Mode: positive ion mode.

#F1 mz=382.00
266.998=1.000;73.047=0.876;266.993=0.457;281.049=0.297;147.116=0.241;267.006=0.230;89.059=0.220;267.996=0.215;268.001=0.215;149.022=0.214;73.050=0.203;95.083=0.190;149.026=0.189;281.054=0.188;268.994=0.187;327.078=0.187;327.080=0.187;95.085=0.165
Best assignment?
Reads as metal adduct ion. This scan alone may not settle the call. Confidence 0.93. Observed at 14.1 min.

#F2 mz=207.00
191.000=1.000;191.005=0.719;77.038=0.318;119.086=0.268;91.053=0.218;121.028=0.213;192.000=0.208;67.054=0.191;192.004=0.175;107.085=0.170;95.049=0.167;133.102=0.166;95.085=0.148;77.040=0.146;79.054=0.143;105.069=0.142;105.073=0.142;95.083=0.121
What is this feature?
Formula: undetermined. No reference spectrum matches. Observed at 14.2 min.

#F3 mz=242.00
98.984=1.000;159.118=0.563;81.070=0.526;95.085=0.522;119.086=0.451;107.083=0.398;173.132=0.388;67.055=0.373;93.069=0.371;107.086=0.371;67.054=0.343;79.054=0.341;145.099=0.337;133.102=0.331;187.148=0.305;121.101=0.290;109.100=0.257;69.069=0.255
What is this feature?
Formula: undetermined. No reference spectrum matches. Observed at 14.3 min.

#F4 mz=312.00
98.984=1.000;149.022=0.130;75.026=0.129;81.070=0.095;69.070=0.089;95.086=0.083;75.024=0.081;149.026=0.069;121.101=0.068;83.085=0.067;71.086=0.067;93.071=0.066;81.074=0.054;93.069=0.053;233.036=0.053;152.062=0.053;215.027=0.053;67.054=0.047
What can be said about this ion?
Small ions: 95.086 C7H11+, 83.085 C6H11+, 81.070 C6H9+, 71.086 C5H11+, 69.070 C5H9+. Formula: undetermined. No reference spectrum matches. Observed at 14.5 min.

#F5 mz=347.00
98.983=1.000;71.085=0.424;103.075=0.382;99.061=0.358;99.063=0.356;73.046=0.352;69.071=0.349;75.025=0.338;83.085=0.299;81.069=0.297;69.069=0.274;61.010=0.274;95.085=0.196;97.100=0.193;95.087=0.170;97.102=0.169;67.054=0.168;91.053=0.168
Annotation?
Small ions: 83.085 C6H11+. Formula: undetermined. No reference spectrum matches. Observed at 14.6 min.

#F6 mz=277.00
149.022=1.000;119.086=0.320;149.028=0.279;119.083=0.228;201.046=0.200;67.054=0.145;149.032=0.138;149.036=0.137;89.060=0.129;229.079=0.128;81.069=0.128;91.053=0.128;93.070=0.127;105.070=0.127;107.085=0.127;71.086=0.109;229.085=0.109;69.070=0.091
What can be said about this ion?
Small ions: 93.070 C7H9+, 71.086 C5H11+, 69.070 C5H9+. Formula: undetermined. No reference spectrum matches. Observed at 14.8 min.

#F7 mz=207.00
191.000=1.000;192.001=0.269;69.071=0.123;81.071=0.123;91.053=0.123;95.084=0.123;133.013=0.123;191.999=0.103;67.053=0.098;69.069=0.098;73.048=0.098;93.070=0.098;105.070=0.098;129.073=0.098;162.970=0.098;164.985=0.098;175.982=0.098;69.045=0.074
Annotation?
Formula: undetermined. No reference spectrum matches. Observed at 14.8 min.

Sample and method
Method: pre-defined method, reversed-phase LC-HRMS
Run type: blank
